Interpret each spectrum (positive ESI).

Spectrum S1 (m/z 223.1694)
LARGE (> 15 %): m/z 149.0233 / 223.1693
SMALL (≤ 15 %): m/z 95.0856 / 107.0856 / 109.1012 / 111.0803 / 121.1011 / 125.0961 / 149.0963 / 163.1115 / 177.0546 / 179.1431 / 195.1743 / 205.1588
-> The ion is C14H23O2+. Elutes at 543 s.

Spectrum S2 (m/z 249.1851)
LARGE (> 15 %): m/z 161.0962 [C11H13O+ (C5H12O lost)] / 231.1743 [C16H23O+ (H2O lost)] / 249.1849 [C16H25O2+ (precursor)]
SMALL (≤ 15 %): m/z 84.9597 / 119.0855 [C9H11+] / 133.1012 [C10H13+] / 143.9968 / 147.1167 [C11H15+] / 189.1275 [C13H17O+ (C3H8O lost)] / 189.1634 [C14H21+ (C2H4O2 lost)] / 191.1428 [C13H19O+ (C3H6O lost)] / 213.1632 [C16H21+ (2 H2O lost)] / 231.1021 / 231.1414
-> Likely formula C16H24O2 ([M+H]+, ion C16H25O2+). Confidence 0.82. Elutes at 545 s.

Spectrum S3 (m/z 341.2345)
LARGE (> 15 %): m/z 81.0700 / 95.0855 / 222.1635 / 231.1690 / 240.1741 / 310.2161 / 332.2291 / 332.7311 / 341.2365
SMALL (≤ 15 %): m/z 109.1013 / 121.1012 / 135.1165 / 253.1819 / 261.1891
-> Small ions: 135.1165 C10H15+, 121.1012 C9H13+, 109.1013 C8H13+, 95.0855 C7H11+, 81.0700 C6H9+. Elutes at 547 s.

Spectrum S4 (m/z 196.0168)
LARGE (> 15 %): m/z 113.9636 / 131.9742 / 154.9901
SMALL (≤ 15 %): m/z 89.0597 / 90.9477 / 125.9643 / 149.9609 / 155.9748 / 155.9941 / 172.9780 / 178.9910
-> Likely inorganic or metal-containing ion. Confidence 0.80. Elutes at 550 s.

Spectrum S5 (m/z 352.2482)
LARGE (> 15 %): m/z 155.1064 [C9H15O2+] / 171.1379 [C10H19O2+] / 311.1610
SMALL (≤ 15 %): m/z 81.0699 [C6H9+] / 93.0698 [C7H9+] / 107.0855 [C8H11+] / 109.1009 [C8H13+] / 119.0856 [C9H11+] / 139.0862 / 185.1538 [C11H21O2+] / 193.1336 / 207.1494 / 299.2012 [C20H27O2+ (2 H2O + NH3 lost)] / 317.2111 [C20H29O3+ (H2O + NH3 lost)]
-> Likely formula C20H30O4 ([M+NH4]+, ion C20H34NO4+). Confidence 0.77. Elutes at 553 s.
Candidates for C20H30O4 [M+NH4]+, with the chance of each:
9% Flexibilide, C=C1C(=O)OC2CC1CCC1(C)OC1CCC(C)=CCCC2(C)O
7% C=C1C(=O)OC2CC1C(O)CC(C)=CCCC(C)=CC(O)CC2C
3% C=C1CCC2C(C)(C)CCCC2(C)C1CC(O)C1=CC(O)OC1=O
3% crassin, C=C1C(=O)OC2CC1C(O)CC(C)=CCCC(C)=CCCC2(C)O
78% something else

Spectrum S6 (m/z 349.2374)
LARGE (> 15 %): m/z 95.0855 [C7H11+] / 105.0697 [C8H9+] / 107.0855 [C8H11+] / 109.1012 [C8H13+] / 185.0962 [C13H13O+] / 189.1277 [C13H17O+] / 203.1066 [C13H15O2+] / 257.1532 / 257.1898 [C18H25O+ (C3H8O3 lost)] / 285.1849 [C19H25O2+ (C2H8O2 lost)] / 303.1963 [C19H27O3+ (C2H6O lost)] / 313.1798 / 331.1902 / 349.2381 [C21H33O4+ (precursor)]
-> The ion is C21H33O4+. Confidence 1.00. Elutes at 557 s.
Candidates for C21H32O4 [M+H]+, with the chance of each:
14% Alfadolone, CC12CC(=O)C3C(CCC4CC(O)CCC43C)C1CCC2C(=O)CO
86% something else

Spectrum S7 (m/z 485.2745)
LARGE (> 15 %): m/z 81.0700 [C6H9+] / 91.0542 [C7H7+] / 93.0699 [C7H9+] / 105.0698 [C8H9+] / 119.0855 [C9H11+] / 121.1011 [C9H13+] / 131.0854 [C10H11+] / 133.1011 [C10H13+] / 135.1167 [C10H15+] / 145.1011 [C11H13+] / 147.1167 [C11H15+] / 171.1167 [C13H15+] / 213.1637 [C16H21+] / 231.1744 [C16H23O+]
-> Tentatively the lipid MGMG 16:4 (C25H40O9, [M+H]+). Confidence 0.60. Elutes at 557 s.

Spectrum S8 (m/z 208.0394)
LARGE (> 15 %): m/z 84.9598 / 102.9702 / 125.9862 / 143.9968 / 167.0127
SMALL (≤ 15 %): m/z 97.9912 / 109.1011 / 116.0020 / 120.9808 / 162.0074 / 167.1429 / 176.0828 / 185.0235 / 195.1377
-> Probably not a sample metabolite as such: calcium adduct ion, CaC7H10N3O2+. Confidence 0.60. Elutes at 558 s.

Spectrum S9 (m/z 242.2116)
LARGE (> 15 %): m/z 81.0701 [C6H9+] / 95.0855 [C7H11+] / 109.1011 [C8H13+] / 210.1853 [C13H24NO+ (CH4O lost)] / 242.2118 [C14H28NO2+ (precursor)]
SMALL (≤ 15 %): m/z 83.0856 [C6H11+] / 93.0697 [C7H9+] / 107.0852 [C8H11+] / 133.1013 [C10H13+] / 141.9586 / 147.1167 [C11H15+ (C3H13NO2 lost)] / 158.1908 [C10H24N+ (C4H4O2 lost)] / 175.1478 [C13H19+ (CH9NO2 lost)] / 225.1852 [C14H25O2+ (NH3 lost)]
-> Tentatively methyl (Z)-13-aminotridec-8-enoate, COC(=O)CCCCCCC=CCCCCN or a related isomer (C14H27NO2, [M+H]+). Confidence 0.52. Elutes at 561 s.
Candidates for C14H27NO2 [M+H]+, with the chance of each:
52% methyl (Z)-13-aminotridec-8-enoate, COC(=O)CCCCCCC=CCCCCN
48% something else

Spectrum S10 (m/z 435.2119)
LARGE (> 15 %): m/z 146.9817 [C2H5NaO4P+] / 155.0679 [C6H12NaO3+] / 335.1233 [C12H25NaO7P+] / 435.2123 [C18H37NaO8P+ (precursor)]
SMALL (≤ 15 %): m/z 81.0700 [C6H9+] / 109.0650 [C7H9O+] / 109.1010 [C8H13+] / 121.1012 [C9H13+] / 123.1165 [C9H15+] / 133.1009 [C10H13+] / 164.9923 [C2H7NaO5P+] / 217.0242 [C6H11NaO5P+] / 235.0341 [C6H13NaO6P+] / 265.0816 [C8H19NaO6P+]
-> Tentatively bis(2-butoxyethyl) 2-(4-oxobutoxy)ethyl phosphate, CCCCOCCOP(=O)(OCCOCCCC)OCCOCCCC=O or a related isomer (C18H37O8P, [M+Na]+). Likely class: Organic phosphoric acids and derivatives. Confidence 0.51. Elutes at 563 s.
Candidates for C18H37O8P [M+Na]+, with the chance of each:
43% bis(2-butoxyethyl) 2-(4-oxobutoxy)ethyl phosphate, CCCCOCCOP(=O)(OCCOCCCC)OCCOCCCC=O
57% something else

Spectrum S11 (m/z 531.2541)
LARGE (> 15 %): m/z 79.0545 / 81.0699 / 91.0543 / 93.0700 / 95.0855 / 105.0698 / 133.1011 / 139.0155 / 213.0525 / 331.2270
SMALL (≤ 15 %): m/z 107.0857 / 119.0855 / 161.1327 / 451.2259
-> Small ions: 161.1327 C12H17+, 133.1011 C10H13+, 119.0855 C9H11+, 107.0857 C8H11+, 105.0698 C8H9+, 95.0855 C7H11+, 93.0700 C7H9+, 91.0543 C7H7+, 81.0699 C6H9+, 79.0545 C6H7+. Commonly read as 91.0543 (benzyl or tropylium), though other structures fit. Elutes at 564 s.

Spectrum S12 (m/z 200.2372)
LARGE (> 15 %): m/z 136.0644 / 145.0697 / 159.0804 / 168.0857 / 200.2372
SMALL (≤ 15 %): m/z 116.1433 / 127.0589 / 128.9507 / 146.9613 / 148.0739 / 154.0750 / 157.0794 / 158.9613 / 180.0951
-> Tentative composition C13H30N+. Much of the strong signal is not assigned to this ion. Elutes at 566 s.

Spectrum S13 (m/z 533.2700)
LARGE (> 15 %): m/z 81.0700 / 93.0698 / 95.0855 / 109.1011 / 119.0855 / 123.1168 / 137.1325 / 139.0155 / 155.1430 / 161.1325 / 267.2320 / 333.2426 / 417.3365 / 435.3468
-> Small ions: 161.1325 C12H17+, 155.1430 C10H19O+, 137.1325 C10H17+, 123.1168 C9H15+, 119.0855 C9H11+, 109.1011 C8H13+, 95.0855 C7H11+, 93.0698 C7H9+, 81.0700 C6H9+. Tentative formulas, best first: C26H46O7PS+ (score 0.41, explains 85%). Elutes at 571 s.

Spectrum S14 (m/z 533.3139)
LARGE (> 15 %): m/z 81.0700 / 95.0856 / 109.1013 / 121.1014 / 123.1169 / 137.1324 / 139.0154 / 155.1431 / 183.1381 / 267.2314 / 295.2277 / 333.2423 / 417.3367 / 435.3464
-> Tentative formulas, best first: C29H46N2O5P+ (score 0.52, explains 94%). If C29H46N2O5P+: main product ions: 267.2314 C17H31O2+, 183.1381 C11H19O2+, 155.1431 C10H19O+, 139.0154 C3H8O4P+, 137.1324 C10H17+, 123.1169 C9H15+, 121.1014 C9H13+, 109.1013 C8H13+, 95.0856 C7H11+, 81.0700 C6H9+. Elutes at 572 s.

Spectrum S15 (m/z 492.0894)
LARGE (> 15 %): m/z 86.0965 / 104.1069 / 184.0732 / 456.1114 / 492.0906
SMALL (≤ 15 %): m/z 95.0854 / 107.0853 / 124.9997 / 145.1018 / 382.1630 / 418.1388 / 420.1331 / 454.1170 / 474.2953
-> Losses from the precursor: HCl to 456.1114. Small ions: 107.0853 C8H11+, 104.1069 C5H14NO+, 95.0854 C7H11+, 86.0965 C5H12N+. Commonly read as 104.1069 (choline), though other structures fit. Elutes at 572 s.

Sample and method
Source given for the study: environmental samples
MS platform: Q Exactive
Preparation in this study: PPL solid-phase extraction of seawater DOM acidified to different pH; non-targeted LC-MS/MS on Q Exactive.
Treatment: sample pH 4 before extraction
Material: seawater dissolved organic matter
Extract: PPL solid-phase extraction at pH 4
Setting: coastal pier, seawater
Study: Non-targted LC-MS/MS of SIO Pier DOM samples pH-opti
